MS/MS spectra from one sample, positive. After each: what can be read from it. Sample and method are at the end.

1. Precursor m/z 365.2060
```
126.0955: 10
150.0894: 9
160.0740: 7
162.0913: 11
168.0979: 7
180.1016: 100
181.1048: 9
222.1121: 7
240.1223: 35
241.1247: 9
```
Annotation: Best ion formula, uncertain: C19H29N2O5+. Retention 316 s.
Annotated peaks: 162.0913 C10H12NO+ | 180.1016 C10H14NO2+ | 222.1121 C12H16NO3+ | 240.1223 C12H18NO4+

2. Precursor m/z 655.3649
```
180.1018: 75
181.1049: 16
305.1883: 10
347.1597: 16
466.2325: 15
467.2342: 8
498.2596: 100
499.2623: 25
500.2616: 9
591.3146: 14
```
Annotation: Best ion formula, uncertain: C35H51N4O8+. A better scan would help confirm this. Retention 316 s.
Annotated peaks: 180.1018 C10H14NO2+ | 305.1883 C20H23N3+• | 347.1597 C18H23N2O5+ | 466.2325 C26H32N3O5+ | 498.2596 C27H36N3O6+ | 591.3146 C33H43N4O6+

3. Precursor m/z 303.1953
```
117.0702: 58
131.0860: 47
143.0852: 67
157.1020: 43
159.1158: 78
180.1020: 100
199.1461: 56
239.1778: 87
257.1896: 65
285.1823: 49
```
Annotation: Best ion formula, uncertain: C19H27O3+. This ion alone may not settle the call. Retention 317 s.

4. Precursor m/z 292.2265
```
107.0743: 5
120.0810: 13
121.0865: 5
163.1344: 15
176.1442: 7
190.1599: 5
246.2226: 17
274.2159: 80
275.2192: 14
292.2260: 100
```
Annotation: C18H30NO2+; most likely C18H29NO2 as [M+H]+. No structure assigned. A better scan would help confirm this. Retention 318 s.
Annotated peaks: 120.0810 C8H10N+ | 163.1344 C11H17N+• | 274.2159 C18H28NO+ | 292.2260 precursor

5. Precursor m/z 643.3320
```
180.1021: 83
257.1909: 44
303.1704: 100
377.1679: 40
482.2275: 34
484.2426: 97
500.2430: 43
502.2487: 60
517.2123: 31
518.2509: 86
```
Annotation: No annotation. Retention 319 s.

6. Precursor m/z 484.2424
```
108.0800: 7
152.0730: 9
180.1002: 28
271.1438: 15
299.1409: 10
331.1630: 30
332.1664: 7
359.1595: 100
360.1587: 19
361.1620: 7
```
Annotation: C26H34N3O6+; most likely C26H33N3O6 as [M+H]+. No structure assigned. A better scan would help confirm this. Retention 321 s.
Annotated peaks: 108.0800 C7H10N+ | 271.1438 C16H19N2O2+ | 359.1595 C19H23N2O5+ | 360.1587 C23H22NO3+

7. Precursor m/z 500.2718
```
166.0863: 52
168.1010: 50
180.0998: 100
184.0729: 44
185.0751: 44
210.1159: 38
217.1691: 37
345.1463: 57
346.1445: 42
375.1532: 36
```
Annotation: Unknown. Retention 321 s.

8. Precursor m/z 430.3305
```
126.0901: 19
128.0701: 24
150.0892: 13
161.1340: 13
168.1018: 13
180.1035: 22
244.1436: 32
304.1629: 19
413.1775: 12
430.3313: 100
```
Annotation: Best ion formula, uncertain: C27H44NO3+. Retention 322 s.

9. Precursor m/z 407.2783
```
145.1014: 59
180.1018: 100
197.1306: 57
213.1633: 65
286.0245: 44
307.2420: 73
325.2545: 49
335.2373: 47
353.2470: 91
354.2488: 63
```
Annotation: The ion is C24H39O5+. Retention 323 s.

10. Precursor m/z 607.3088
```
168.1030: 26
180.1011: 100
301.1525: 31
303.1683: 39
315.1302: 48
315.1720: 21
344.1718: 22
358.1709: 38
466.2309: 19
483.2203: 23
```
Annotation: Best ion formula, uncertain: C33H43N4O7+. A better scan would help confirm this. Retention 324 s.
Annotated peaks: 180.1011 C10H14NO2+ | 301.1525 C14H23NO6+• | 315.1302 C12H19N4O6+ | 315.1720 C21H21N3+• | 344.1718 C19H24N2O4+•

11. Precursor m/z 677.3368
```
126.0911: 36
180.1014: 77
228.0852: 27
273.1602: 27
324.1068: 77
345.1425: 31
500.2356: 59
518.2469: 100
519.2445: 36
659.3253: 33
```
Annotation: Tentative formulas, best first: C33H49N4O11+ (96% of fragment height). Low-mass fragments fit 126.0911 C7H12NO+. Retention 326 s.

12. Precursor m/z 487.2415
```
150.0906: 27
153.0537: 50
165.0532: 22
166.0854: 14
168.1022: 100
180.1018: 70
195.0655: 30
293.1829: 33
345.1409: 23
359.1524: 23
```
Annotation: Low-mass fragments fit 168.1022 C9H14NO2+. Retention 326 s.

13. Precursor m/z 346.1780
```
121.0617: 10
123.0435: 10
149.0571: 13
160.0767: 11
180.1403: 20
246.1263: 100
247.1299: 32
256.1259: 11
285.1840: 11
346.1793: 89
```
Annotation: Best ion formula, uncertain: C23H24NO2+. A better scan would help confirm this. Retention 327 s.

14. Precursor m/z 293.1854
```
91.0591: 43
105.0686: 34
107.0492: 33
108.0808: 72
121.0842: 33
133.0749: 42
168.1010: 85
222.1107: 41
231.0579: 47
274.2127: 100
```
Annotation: Best ion formula, uncertain: C16H25N2O3+. Possibly formed in the source. Retention 329 s.

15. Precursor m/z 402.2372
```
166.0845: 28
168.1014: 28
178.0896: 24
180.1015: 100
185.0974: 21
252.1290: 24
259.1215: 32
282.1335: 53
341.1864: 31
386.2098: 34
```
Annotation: Best ion formula, uncertain: C22H32N3O4+. Retention 329 s.

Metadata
Sample origin: Homo sapiens
Mass spectrometer: maXis
Material: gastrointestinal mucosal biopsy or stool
Method: aqueous extract, maXis
Title: Human dataset
